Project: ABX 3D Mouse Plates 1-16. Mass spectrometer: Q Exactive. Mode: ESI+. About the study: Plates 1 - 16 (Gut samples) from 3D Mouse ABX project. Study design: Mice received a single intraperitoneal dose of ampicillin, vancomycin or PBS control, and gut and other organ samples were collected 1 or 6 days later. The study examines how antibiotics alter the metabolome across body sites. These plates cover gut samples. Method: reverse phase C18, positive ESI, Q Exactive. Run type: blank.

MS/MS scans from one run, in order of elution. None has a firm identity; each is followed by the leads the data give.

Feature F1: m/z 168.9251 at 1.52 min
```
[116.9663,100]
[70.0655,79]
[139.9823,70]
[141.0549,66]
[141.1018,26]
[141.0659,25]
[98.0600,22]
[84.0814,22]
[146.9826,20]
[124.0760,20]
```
No formula scored well. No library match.

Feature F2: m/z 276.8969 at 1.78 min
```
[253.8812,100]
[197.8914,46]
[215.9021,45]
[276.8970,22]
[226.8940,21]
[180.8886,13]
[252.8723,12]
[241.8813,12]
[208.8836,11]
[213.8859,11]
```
Likely inorganic or metal-containing ion. Estimated probability 0.80.

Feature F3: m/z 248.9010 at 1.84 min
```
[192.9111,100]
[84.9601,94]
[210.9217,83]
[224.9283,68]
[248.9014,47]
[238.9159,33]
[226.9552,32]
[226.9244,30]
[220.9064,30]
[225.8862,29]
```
Likely inorganic or metal-containing ion. Estimated probability 0.80.

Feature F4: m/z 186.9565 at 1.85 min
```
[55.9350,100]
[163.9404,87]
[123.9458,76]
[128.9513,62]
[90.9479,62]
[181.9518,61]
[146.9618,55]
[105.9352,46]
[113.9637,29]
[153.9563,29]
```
Likely inorganic or metal-containing ion. Estimated probability 0.80.

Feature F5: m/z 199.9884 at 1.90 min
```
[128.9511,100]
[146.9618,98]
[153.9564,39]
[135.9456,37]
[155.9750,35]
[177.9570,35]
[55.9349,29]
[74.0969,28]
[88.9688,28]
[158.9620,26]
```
Likely inorganic or metal-containing ion. Estimated probability 0.80.

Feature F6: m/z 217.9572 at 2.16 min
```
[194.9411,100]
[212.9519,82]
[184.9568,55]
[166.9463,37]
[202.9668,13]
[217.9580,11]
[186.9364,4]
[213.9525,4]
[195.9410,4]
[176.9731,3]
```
Likely inorganic or metal-containing ion. Estimated probability 0.80.

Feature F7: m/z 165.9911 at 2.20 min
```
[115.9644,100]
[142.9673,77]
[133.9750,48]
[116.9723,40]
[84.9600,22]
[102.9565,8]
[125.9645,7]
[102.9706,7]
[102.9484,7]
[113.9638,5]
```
Likely inorganic or metal-containing ion. Estimated probability 0.80.

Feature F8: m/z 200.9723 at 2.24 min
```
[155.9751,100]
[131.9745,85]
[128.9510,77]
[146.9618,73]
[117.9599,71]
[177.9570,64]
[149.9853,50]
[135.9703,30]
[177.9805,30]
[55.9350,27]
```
No formula scored well. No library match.

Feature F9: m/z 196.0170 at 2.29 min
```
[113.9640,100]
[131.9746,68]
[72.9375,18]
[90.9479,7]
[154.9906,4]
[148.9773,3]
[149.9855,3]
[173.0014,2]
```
Likely inorganic or metal-containing ion. Estimated probability 0.80.

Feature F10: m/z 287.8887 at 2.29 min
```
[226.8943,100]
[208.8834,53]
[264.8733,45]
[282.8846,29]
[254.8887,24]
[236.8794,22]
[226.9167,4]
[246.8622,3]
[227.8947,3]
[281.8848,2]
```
Likely inorganic or metal-containing ion. Estimated probability 0.80.

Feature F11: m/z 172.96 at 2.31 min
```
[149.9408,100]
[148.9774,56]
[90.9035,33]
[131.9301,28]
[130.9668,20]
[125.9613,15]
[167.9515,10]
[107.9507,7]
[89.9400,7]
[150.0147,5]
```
Likely inorganic or metal-containing ion. Estimated probability 0.80.

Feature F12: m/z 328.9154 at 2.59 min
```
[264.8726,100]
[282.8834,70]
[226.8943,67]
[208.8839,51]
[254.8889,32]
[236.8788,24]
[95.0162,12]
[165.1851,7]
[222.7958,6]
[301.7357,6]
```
Likely inorganic or metal-containing ion. Estimated probability 0.80.

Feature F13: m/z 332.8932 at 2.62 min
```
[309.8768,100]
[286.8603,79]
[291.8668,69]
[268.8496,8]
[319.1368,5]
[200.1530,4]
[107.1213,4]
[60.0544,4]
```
Likely inorganic or metal-containing ion. Estimated probability 0.80.

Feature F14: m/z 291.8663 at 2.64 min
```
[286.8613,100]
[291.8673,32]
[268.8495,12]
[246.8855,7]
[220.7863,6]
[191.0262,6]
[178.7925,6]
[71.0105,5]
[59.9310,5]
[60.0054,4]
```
Likely inorganic or metal-containing ion. Estimated probability 0.65.

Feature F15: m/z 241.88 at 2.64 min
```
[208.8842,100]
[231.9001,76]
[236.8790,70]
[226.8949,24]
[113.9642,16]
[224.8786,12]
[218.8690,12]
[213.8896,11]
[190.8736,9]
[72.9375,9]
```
Likely inorganic or metal-containing ion. Estimated probability 0.80.
